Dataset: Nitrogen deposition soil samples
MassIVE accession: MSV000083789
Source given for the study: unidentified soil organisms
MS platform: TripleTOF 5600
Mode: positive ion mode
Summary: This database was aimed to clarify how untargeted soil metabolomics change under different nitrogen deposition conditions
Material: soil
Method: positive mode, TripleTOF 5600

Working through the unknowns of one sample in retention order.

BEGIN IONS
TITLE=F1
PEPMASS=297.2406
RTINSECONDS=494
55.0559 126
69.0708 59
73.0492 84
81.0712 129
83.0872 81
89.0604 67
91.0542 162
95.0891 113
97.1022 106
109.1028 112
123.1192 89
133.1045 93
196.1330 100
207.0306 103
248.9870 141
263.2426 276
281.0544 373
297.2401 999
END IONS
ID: Ion formula C16H34NaO3+; adduct and structure open. This ion alone may not settle the call.

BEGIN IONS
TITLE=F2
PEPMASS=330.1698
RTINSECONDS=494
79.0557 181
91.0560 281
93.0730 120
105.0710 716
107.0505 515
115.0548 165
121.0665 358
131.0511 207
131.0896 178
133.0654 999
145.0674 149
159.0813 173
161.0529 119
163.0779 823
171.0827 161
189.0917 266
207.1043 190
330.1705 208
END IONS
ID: Likely c1cc(OCC2CO2)ccc1Cc1ccc(OCC2CO2)cc1 or a close isomer (C19H20O4, [M+NH4]+). This scan alone may not settle the call. Confidence 0.70.
Annotated peaks: 330.1705: precursor; 207.1043: C15H13N+•; 189.0917: C12H13O2+ (C7H11NO2 lost); 159.0813: C11H11O+ (C8H13NO3 lost); 133.0654: C9H9O+ (C10H15NO3 lost); 115.0548: C9H7+; 107.0505: C7H7O+; 105.0710: C8H9+
Structure candidates for C19H20O4 [M+NH4]+, most likely first: 0.35 c1cc(OCC2CO2)ccc1Cc1ccc(OCC2CO2)cc1; 0.03 c1ccc(OCC2CO2)c(Cc2ccccc2OCC2CO2)c1; 0.62 none of these

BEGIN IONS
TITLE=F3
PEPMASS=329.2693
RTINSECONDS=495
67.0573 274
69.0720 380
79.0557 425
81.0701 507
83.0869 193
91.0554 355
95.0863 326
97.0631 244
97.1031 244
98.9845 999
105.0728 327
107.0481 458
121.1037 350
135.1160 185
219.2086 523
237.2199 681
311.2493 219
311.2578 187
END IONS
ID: Ion formula C19H37O4+; adduct and structure open. This scan alone may not settle the call.

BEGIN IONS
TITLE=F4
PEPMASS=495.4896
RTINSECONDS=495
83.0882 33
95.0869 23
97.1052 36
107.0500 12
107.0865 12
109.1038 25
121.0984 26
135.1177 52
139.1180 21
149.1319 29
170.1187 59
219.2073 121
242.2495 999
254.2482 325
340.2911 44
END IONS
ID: Tentative composition C31H63N2O2+. Confidence 0.80.
Annotated peaks: 254.2482: C16H32NO+; 242.2495: C15H32NO+; 219.2073: C11H27N2O2+; 170.1187: C9H16NO2+; 135.1177: C10H15+
Structure candidates for C31H62N2O2 [M+H]+, most likely first: 0.24 N-[(pentadecanoylamino)methyl]pentadecanamide, CCCCCCCCCCCCCCC(=O)NCNC(=O)CCCCCCCCCCCCCC; 0.76 none of these

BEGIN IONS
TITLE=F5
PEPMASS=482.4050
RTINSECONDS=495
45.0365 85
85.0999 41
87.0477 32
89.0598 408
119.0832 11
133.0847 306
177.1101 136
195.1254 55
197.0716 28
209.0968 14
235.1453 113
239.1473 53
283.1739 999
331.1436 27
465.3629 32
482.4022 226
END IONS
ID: C25H56NO7+; most likely C25H52O7 as [M+NH4]+. No structure assigned. Class: Organooxygen compounds. This scan alone may not settle the call. Confidence 0.87.
Annotated peaks: 482.4022: precursor; 283.1739: C12H27O7+ (C13H29N lost)
Structure candidates for C25H52O7 [M+NH4]+, most likely first: 0.25 CCCCCCCCCCCCCOCCOCCOCCOCCOCCOCCO; 0.05 CCCCCCCCCCCC(C)OCCOCCOCCOCCOCCOCCO (in silico); 0.70 none of these

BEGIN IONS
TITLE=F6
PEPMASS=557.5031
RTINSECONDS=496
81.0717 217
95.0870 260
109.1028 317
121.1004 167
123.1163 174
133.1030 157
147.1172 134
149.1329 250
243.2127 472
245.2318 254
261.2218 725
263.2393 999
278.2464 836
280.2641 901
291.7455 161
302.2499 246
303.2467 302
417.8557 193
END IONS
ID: Fragments with one fitting formula: 149.1329 C11H17+, 147.1172 C11H15+, 95.0870 C7H11+. Formula candidates: C36H65N2O2+ (score 0.32, explains 67%).

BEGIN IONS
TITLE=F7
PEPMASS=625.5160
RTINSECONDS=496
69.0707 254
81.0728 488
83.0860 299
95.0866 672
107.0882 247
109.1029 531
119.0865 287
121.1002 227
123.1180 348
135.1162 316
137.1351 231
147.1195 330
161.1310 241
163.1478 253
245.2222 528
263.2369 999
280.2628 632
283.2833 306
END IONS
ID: Fragments with one fitting formula: 123.1180 C9H15+, 119.0865 C9H11+, 95.0866 C7H11+, 83.0860 C6H11+, 69.0707 C5H9+. Formula candidates: C36H69N2O6+ (score 0.09, explains 67%).

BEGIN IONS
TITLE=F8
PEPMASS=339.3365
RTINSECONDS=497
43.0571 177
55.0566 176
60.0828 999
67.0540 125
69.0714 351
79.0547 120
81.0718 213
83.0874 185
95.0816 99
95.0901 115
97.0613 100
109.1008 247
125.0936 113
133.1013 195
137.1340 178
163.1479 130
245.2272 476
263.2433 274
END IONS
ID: Fragments with one fitting formula: 137.1340 C10H17+, 133.1013 C10H13+, 79.0547 C6H7+, 67.0540 C5H7+.
